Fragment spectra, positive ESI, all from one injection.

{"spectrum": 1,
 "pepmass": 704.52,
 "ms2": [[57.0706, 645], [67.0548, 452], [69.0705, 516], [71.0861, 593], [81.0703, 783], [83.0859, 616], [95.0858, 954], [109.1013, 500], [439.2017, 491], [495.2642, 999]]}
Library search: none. No confident formula. Low-mass fragments fit 109.1013 C8H13+, 95.0858 C7H11+, 83.0859 C6H11+, 81.0703 C6H9+, 71.0861 C5H11+, 69.0705 C5H9+, 67.0548 C5H7+, 57.0706 C4H9+. Observed at 19.7 min.

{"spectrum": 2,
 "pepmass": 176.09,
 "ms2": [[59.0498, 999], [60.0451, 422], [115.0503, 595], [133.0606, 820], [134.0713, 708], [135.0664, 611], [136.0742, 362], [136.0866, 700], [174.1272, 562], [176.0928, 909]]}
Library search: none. No confident formula. Low-mass fragments fit 115.0503 C4H7N2O2+. Observed at 19.3 min.

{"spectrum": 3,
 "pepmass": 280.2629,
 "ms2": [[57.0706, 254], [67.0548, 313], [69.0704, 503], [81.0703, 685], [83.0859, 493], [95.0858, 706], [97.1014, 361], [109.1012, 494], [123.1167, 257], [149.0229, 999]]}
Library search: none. No confident formula. Low-mass fragments fit 123.1167 C9H15+, 109.1012 C8H13+, 97.1014 C7H13+, 95.0858 C7H11+, 83.0859 C6H11+, 81.0703 C6H9+, 69.0704 C5H9+, 67.0548 C5H7+, 57.0706 C4H9+. Observed at 20.1 min.

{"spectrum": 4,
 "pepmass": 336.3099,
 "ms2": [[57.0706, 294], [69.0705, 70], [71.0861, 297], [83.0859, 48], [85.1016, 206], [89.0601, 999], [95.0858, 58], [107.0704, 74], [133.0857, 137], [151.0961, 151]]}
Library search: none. No confident formula. Low-mass fragments fit 107.0704 C4H11O3+, 95.0858 C7H11+, 89.0601 C4H9O2+, 85.1016 C6H13+, 71.0861 C5H11+, 69.0705 C5H9+, 57.0706 C4H9+. Observed at 20.2 min.

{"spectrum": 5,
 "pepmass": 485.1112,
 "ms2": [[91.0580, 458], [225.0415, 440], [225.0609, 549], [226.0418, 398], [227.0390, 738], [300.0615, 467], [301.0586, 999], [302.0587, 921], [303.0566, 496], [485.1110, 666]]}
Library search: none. No confident formula. Observed at 19.5 min.

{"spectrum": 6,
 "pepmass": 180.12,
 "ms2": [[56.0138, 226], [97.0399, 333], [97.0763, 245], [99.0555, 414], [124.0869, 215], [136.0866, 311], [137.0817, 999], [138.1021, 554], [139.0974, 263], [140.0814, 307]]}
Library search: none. No confident formula. Observed at 19.8 min.

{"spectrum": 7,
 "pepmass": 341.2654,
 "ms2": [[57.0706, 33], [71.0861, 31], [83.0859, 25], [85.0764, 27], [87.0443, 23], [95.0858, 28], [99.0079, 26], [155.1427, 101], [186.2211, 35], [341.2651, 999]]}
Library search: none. No confident formula. Low-mass fragments fit 99.0079 C4H3O3+, 95.0858 C7H11+, 87.0443 C4H7O2+, 85.0764 C4H9N2+, 83.0859 C6H11+, 71.0861 C5H11+, 57.0706 C4H9+. Observed at 20.2 min.

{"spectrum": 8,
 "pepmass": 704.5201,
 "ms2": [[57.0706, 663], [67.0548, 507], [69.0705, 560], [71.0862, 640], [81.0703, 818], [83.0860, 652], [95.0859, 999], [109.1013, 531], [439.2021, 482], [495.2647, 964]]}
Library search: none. No confident formula. Low-mass fragments fit 109.1013 C8H13+, 95.0859 C7H11+, 83.0860 C6H11+, 81.0703 C6H9+, 71.0862 C5H11+, 69.0705 C5H9+, 67.0548 C5H7+, 57.0706 C4H9+. Observed at 19.3 min.

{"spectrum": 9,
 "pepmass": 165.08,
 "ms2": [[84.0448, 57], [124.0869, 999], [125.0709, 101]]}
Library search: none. No confident formula. Observed at 20.2 min.

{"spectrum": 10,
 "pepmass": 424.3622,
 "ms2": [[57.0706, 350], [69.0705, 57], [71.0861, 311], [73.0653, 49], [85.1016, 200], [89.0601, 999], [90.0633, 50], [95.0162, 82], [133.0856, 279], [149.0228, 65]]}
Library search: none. No confident formula. Low-mass fragments fit 89.0601 C4H9O2+, 85.1016 C6H13+, 71.0861 C5H11+, 69.0705 C5H9+, 57.0706 C4H9+. Observed at 20.3 min.

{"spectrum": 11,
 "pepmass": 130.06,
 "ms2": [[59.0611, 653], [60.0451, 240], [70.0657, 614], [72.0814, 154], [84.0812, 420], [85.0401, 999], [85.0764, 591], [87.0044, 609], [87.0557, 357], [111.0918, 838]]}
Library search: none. No confident formula. Low-mass fragments fit 87.0557 C3H7N2O+, 85.0401 C3H5N2O+, 60.0451 C2H6NO+, 59.0611 C2H7N2+. Observed at 19.3 min.

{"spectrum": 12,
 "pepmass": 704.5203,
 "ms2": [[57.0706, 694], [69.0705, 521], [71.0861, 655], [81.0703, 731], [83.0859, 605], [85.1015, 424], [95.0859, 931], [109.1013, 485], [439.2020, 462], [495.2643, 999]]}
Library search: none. No confident formula. Low-mass fragments fit 109.1013 C8H13+, 95.0859 C7H11+, 85.1015 C6H13+, 83.0859 C6H11+, 81.0703 C6H9+, 71.0861 C5H11+, 69.0705 C5H9+, 57.0706 C4H9+. Observed at 20.4 min.

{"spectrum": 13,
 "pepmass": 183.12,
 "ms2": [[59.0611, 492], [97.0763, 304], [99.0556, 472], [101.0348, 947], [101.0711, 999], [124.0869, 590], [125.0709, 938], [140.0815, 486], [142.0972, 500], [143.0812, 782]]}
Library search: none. No confident formula. Low-mass fragments fit 101.0711 C4H9N2O+. Observed at 19.3 min.

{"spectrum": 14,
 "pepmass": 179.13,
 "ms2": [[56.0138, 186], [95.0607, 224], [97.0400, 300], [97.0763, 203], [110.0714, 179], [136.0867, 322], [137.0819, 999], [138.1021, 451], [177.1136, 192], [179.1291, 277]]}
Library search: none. No confident formula. Low-mass fragments fit 136.0867 C7H10N3+, 110.0714 C5H8N3+, 97.0763 C5H9N2+, 95.0607 C5H7N2+. Observed at 20.5 min.

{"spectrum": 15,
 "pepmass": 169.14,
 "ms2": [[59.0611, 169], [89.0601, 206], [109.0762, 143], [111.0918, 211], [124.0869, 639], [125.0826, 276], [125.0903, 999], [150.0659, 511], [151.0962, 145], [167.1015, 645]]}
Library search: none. No confident formula. Observed at 19.8 min.

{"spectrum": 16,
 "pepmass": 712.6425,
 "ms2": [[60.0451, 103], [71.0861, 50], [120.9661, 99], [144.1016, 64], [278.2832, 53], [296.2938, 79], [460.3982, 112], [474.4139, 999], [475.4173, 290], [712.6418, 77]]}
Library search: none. No confident formula. Low-mass fragments fit 71.0861 C5H11+, 60.0451 C2H6NO+. Observed at 20.0 min.

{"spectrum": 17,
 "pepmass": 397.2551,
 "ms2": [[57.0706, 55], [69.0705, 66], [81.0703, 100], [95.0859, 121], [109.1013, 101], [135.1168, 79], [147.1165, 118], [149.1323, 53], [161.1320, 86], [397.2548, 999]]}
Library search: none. No confident formula. Low-mass fragments fit 149.1323 C11H17+, 147.1165 C11H15+, 135.1168 C10H15+, 109.1013 C8H13+, 95.0859 C7H11+, 81.0703 C6H9+, 69.0705 C5H9+, 57.0706 C4H9+. Observed at 19.5 min.

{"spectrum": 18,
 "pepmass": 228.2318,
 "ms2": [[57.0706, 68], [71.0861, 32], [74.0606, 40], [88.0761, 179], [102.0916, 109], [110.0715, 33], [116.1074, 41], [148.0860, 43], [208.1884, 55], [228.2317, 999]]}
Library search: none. No confident formula. Low-mass fragments fit 116.1074 C6H14NO+, 102.0916 C5H12NO+, 88.0761 C4H10NO+, 74.0606 C3H8NO+, 71.0861 C5H11+, 57.0706 C4H9+. Observed at 19.2 min.

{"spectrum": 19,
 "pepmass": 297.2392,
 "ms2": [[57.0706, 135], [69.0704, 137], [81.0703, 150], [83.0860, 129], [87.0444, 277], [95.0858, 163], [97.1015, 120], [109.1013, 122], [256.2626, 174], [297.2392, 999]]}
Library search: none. No confident formula. Low-mass fragments fit 97.1015 C7H13+, 95.0858 C7H11+, 87.0444 C4H7O2+, 83.0860 C6H11+, 81.0703 C6H9+, 69.0704 C5H9+, 57.0706 C4H9+. Observed at 20.2 min.

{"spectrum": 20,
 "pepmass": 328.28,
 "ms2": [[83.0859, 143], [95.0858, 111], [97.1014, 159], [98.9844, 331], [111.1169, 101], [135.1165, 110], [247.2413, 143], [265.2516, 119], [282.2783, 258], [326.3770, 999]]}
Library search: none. No confident formula. Low-mass fragments fit 111.1169 C8H15+, 97.1014 C7H13+, 95.0858 C7H11+, 83.0859 C6H11+. Observed at 19.5 min.

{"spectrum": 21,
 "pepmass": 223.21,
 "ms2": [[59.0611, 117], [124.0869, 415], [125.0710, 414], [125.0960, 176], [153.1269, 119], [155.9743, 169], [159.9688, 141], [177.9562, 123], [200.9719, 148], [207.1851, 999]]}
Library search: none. No confident formula. Observed at 19.7 min.

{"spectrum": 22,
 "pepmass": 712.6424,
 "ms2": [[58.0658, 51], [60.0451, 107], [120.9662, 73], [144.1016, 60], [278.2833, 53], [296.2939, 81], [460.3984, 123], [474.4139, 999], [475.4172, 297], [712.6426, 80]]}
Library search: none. No confident formula. Low-mass fragments fit 60.0451 C2H6NO+, 58.0658 C3H8N+. Observed at 19.3 min.

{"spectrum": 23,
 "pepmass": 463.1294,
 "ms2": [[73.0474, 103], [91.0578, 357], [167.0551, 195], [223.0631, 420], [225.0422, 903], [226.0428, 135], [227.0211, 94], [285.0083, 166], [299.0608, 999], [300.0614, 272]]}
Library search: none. No confident formula. Observed at 19.4 min.

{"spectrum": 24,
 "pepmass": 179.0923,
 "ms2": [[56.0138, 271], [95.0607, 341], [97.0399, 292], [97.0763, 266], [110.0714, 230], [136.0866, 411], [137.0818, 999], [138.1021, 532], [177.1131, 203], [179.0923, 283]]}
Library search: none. No confident formula. Low-mass fragments fit 136.0866 C7H10N3+, 110.0714 C5H8N3+, 97.0763 C5H9N2+, 97.0399 C4H5N2O+, 95.0607 C5H7N2+, 56.0138 C2H2NO+. Observed at 19.5 min.

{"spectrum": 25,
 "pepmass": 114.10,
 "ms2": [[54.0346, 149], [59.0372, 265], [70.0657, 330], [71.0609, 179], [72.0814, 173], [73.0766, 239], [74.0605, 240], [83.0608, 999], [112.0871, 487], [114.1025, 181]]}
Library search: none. No confident formula. Observed at 20.5 min.

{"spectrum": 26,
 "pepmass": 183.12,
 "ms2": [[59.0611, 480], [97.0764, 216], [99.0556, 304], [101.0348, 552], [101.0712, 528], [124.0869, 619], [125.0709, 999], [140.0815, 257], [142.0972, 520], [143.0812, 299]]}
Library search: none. No confident formula. Low-mass fragments fit 101.0712 C4H9N2O+. Observed at 20.8 min.

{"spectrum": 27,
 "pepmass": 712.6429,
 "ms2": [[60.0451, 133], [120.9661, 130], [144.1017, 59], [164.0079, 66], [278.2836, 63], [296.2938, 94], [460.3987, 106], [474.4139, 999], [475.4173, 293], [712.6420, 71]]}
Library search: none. No confident formula. Low-mass fragments fit 60.0451 C2H6NO+. Observed at 20.4 min.

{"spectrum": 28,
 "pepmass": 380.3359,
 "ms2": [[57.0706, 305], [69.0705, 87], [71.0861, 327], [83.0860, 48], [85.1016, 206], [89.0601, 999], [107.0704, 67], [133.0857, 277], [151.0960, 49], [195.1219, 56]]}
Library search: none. No confident formula. Low-mass fragments fit 107.0704 C4H11O3+, 89.0601 C4H9O2+, 85.1016 C6H13+, 71.0861 C5H11+, 69.0705 C5H9+, 57.0706 C4H9+. Observed at 20.3 min.

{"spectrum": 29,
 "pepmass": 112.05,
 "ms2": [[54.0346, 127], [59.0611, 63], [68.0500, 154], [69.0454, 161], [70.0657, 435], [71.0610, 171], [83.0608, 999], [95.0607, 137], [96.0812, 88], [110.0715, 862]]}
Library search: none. No confident formula. Low-mass fragments fit 69.0454 C3H5N2+, 68.0500 C4H6N+, 59.0611 C2H7N2+, 54.0346 C3H4N+. Observed at 20.8 min.

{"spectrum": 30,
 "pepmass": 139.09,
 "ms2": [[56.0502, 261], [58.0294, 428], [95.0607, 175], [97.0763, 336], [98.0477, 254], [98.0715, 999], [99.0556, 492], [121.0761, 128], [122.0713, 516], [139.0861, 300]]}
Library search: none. No confident formula. Observed at 20.0 min.

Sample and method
Source: Nostoc punctiforme
MS platform: Q Exactive
Preparation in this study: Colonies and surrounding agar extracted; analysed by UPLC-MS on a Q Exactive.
Strain: ATCC 29133 (PCC 73102)
Medium: BG110 agar (no nitrogen)
Genotype: wild type
Extract: colony and surrounding agar
Study: Nostoc punctiforme ATCC 29133
MassIVE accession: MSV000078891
